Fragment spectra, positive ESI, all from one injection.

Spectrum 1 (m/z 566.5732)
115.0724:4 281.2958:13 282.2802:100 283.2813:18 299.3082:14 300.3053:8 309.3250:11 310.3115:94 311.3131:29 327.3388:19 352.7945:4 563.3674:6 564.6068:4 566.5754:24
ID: Tentatively N-[2-(hexadecanoylamino)ethyl]octadecanamide, CCCCCCCCCCCCCCCCCC(=O)NCCNC(=O)CCCCCCCCCCCCCCC or a related isomer (C36H72N2O2, [M+H]+). What was isolated is the M+1 isotope of that ion. tR 529 s.

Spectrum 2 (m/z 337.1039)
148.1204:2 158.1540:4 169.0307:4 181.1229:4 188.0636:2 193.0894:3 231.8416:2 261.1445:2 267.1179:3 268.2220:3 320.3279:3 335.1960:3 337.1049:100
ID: Tentative composition C18H18NaO5+. This scan alone may not settle the call. tR 529 s.

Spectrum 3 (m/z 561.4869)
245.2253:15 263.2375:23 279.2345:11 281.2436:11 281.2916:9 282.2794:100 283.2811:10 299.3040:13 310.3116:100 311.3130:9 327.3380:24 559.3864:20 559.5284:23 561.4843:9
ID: Tentative composition C36H65O4+. This scan alone may not settle the call. Some main peaks are unassigned, so the spectrum may be mixed. tR 529 s.

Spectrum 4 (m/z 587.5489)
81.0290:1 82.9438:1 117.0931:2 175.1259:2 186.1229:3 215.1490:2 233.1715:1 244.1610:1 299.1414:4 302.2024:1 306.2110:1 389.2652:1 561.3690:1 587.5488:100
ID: Composition C36H72N2NaO2+; not identified further. This ion alone may not settle the call. tR 532 s.

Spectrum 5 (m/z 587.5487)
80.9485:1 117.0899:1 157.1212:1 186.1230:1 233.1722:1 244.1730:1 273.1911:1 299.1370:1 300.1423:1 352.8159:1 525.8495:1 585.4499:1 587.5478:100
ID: Composition C36H72N2NaO2+; not identified further. This ion alone may not settle the call. tR 533 s.

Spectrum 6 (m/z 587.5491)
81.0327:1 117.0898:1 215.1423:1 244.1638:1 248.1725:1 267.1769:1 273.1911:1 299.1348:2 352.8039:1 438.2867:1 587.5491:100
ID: Tentative composition C36H72N2NaO2+. This ion alone may not settle the call. tR 534 s.

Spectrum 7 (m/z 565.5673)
281.2953:18[C18H37N2+] 282.2385:3 282.2793:89[C18H36NO+] 283.2827:17 299.3085:16 300.3109:4 309.3261:16[C20H41N2+] 310.3113:88[C20H40NO+] 311.3155:22 327.3373:18[C20H43N2O+] 328.3377:4 565.5667:100[precursor]
ID: Likely N-[2-(hexadecanoylamino)ethyl]octadecanamide, CCCCCCCCCCCCCCCCCC(=O)NCCNC(=O)CCCCCCCCCCCCCCC or a close isomer (C36H72N2O2, [M+H]+). Likely class: Fatty Acyls. tR 534 s.
Chance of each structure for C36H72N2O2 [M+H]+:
  0.73 N-[2-(hexadecanoylamino)ethyl]octadecanamide, CCCCCCCCCCCCCCCCCC(=O)NCCNC(=O)CCCCCCCCCCCCCCC
  0.27 something else

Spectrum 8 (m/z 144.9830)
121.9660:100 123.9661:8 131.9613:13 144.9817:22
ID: Likely inorganic or metal-containing ion. tR 534 s.

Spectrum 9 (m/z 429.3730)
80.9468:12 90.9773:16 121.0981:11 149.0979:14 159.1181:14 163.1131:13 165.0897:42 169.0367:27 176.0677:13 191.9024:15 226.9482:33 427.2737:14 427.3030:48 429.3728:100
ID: Composition C29H49O2+; not identified further. This scan alone may not settle the call. Some main peaks are unassigned, so the spectrum may be mixed. tR 538 s.

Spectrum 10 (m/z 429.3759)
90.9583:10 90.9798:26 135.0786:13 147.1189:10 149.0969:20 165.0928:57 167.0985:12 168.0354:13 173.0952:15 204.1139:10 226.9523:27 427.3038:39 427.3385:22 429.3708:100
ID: Composition C29H49O2+; not identified further. This scan alone may not settle the call. Some main peaks are unassigned, so the spectrum may be mixed. tR 544 s.

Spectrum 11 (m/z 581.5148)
83.0859:33[C6H11+] 97.1004:58[C7H13+] 111.1171:25[C8H15+] 125.1329:29[C9H17+] 139.1478:20[C10H19+] 179.1456:18 197.1548:21[C12H21O2+] 245.2278:30[C18H29+] 263.2374:100[C18H31O+] 264.2394:18 265.2511:32 281.2509:80 282.2506:22 283.2628:75[C18H35O2+]
ID: Ion C36H69O5+, likely [M+H]+ of C36H68O5; structure open. Likely class: Fatty Acyls. This scan alone may not settle the call. tR 544 s.
Chance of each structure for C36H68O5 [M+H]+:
  0.10 12-[(Z,12R)-12-hydroxyoctadec-9-enoyl]oxyoctadecanoic acid, CCCCCCC(O)CC=CCCCCCCCC(=O)OC(CCCCCC)CCCCCCCCCCC(=O)O
  0.03 10-[(E)-17-carboxyheptadec-6-en-9-yl]oxyoctadecanoic acid, CCCCCC=CCC(CCCCCCCCC(=O)O)OC(CCCCCCCC)CCCCCCCCC(=O)O
  0.87 something else

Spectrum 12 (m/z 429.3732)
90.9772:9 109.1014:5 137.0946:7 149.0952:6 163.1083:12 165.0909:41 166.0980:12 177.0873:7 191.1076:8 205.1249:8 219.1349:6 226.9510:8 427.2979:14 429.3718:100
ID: Composition C29H49O2+; not identified further. tR 545 s.

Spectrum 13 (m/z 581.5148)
83.0853:16[C6H11+] 97.1012:29[C7H13+] 111.1170:30[C8H15+] 125.1319:21[C9H17+] 139.1482:14[C10H19+] 165.1274:11[C11H17O+] 179.1431:11[C12H19O+] 185.1536:15[C11H21O2+] 245.2265:26[C18H29+] 263.2380:100[C18H31O+] 264.2427:22 281.2479:78[C18H33O2+] 282.2498:17 283.2635:36[C18H35O2+]
ID: Ion C36H69O5+, likely [M+H]+ of C36H68O5; structure open. Likely class: Fatty Acyls. tR 546 s.
Chance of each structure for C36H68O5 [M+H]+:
  0.13 12-[(Z,12R)-12-hydroxyoctadec-9-enoyl]oxyoctadecanoic acid, CCCCCCC(O)CC=CCCCCCCCC(=O)OC(CCCCCC)CCCCCCCCCCC(=O)O
  0.04 10-[(E)-17-carboxyheptadec-6-en-9-yl]oxyoctadecanoic acid, CCCCCC=CCC(CCCCCCCCC(=O)O)OC(CCCCCCCC)CCCCCCCCC(=O)O
  0.83 something else

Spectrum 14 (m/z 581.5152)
83.0847:13 97.1015:18[C7H13+] 111.1166:14[C8H15+] 125.1313:12 139.1483:9[C10H19+] 197.1514:9 211.1694:12[C13H23O2+] 245.2268:31[C18H29+] 263.2374:100[C18H31O+] 264.2408:17 265.2516:11 281.2485:84[C18H33O2+] 282.2520:13 283.2621:26[C18H35O2+]
ID: Tentatively 12-[(Z,12R)-12-hydroxyoctadec-9-enoyl]oxyoctadecanoic acid, CCCCCCC(O)CC=CCCCCCCCC(=O)OC(CCCCCC)CCCCCCCCCCC(=O)O or a related isomer (C36H68O5, [M+H]+). Likely class: Fatty Acyls. tR 547 s.
Chance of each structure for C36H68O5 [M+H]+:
  0.24 12-[(Z,12R)-12-hydroxyoctadec-9-enoyl]oxyoctadecanoic acid, CCCCCCC(O)CC=CCCCCCCCC(=O)OC(CCCCCC)CCCCCCCCCCC(=O)O
  0.76 something else

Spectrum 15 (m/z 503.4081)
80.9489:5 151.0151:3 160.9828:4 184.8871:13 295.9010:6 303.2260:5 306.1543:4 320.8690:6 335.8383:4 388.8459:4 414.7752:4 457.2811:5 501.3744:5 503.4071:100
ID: Composition C30H56NaO4+; not identified further. This ion alone may not settle the call. tR 549 s.

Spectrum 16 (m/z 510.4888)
224.2392:7 236.2381:65[C16H30N+] 237.2426:12 252.2722:4 254.2468:14 264.2682:55[C18H34N+] 265.2720:12 282.2833:6 462.4644:4 474.4655:10[C32H60NO+] 475.4677:4 492.4778:100[C32H62NO2+] 493.4836:25 494.4859:5
ID: A weak lead: Cer 32:1;O2, C32H63NO3, [M+H]+. tR 551 s.

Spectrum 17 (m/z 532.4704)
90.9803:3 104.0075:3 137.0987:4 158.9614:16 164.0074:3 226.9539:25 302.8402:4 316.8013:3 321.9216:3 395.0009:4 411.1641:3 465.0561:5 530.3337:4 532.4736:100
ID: Composition C32H63NNaO3+; not identified further. This ion alone may not settle the call. tR 552 s.

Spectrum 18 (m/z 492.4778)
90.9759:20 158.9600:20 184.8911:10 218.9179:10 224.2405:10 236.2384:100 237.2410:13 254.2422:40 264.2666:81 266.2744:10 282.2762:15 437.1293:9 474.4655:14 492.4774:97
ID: Probably Cer 32:1;O2, C32H63NO3, as [M+H-H2O]+. tR 552 s.

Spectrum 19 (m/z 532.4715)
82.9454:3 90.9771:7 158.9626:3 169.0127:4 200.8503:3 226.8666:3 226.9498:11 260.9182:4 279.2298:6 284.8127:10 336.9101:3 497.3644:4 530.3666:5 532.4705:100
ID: Composition C32H63NNaO3+; not identified further. This ion alone may not settle the call. tR 553 s.

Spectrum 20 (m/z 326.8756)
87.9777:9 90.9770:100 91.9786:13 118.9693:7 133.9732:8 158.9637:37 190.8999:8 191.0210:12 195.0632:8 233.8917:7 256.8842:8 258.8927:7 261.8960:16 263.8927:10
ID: Likely inorganic or metal-containing ion. tR 554 s.

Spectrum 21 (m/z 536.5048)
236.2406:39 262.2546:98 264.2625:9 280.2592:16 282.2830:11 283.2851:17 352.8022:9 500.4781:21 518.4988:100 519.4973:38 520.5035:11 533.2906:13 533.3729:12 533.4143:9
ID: Composition C34H66NO3+; not identified further. tR 555 s.

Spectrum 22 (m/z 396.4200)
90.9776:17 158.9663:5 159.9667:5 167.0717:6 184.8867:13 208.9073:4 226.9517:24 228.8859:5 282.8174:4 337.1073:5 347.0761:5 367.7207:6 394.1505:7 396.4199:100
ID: Tentative composition C26H54NO+. This scan alone may not settle the call. tR 555 s.

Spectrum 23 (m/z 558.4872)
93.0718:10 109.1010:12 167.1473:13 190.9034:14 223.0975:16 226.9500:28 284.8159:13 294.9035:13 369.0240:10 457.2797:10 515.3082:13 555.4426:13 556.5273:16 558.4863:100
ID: Composition C34H65NNaO3+; not identified further. This ion alone may not settle the call. Some main peaks are unassigned, so the spectrum may be mixed. tR 556 s.

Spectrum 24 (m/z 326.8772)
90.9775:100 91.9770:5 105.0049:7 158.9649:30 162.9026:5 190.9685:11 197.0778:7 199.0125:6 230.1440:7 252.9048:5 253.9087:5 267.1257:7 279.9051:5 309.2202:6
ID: Reads as salt cluster ion (C2H4O4Cl2F3Na3K+). tR 557 s.

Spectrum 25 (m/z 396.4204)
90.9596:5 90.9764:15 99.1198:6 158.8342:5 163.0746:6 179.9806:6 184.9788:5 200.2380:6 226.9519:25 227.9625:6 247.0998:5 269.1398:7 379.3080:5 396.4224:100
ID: Tentative composition C26H54NO+. This scan alone may not settle the call. tR 559 s.

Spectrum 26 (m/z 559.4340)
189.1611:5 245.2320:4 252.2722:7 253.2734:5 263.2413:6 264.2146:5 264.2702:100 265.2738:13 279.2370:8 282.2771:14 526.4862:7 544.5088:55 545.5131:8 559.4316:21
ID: Tentative composition C35H59O5+. This scan alone may not settle the call. Some main peaks are unassigned, so the spectrum may be mixed. tR 561 s.

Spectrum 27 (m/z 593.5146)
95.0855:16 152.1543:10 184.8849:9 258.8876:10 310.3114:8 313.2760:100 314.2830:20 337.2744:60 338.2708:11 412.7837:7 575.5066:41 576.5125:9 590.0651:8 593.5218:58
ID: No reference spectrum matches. Tentative formulas, best first: C37H69O5+ 0.94. Top candidate: [M+H]+ of C37H68O5. If C37H69O5+: peaks explained: 575.5066 C37H67O4+, 337.2744 C21H37O3+, 313.2760 C19H37O3+, 95.0855 C7H11+. Mass differences fit H2O to 575.5066. tR 561 s.

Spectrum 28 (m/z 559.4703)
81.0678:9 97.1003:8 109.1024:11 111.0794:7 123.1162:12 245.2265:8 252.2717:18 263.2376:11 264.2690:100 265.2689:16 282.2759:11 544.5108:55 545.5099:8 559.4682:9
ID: Composition C34H64NaO4+; not identified further. This ion alone may not settle the call. Some main peaks are unassigned, so the spectrum may be mixed. tR 562 s.

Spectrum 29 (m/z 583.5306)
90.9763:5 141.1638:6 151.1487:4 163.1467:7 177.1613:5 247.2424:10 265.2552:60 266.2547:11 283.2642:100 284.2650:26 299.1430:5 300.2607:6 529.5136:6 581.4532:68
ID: Composition C36H71O5+; not identified further. This scan alone may not settle the call. tR 563 s.

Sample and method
Organism: Homo sapiens
Mass spectrometer: impact
Sample metadata: extract: ethanol-water (9:1); time: day 0; method: C18 reverse phase, ESI positive, Maxis Impact HD; clinical group: healthy; material: feces
Data set: Malawi Legume Study
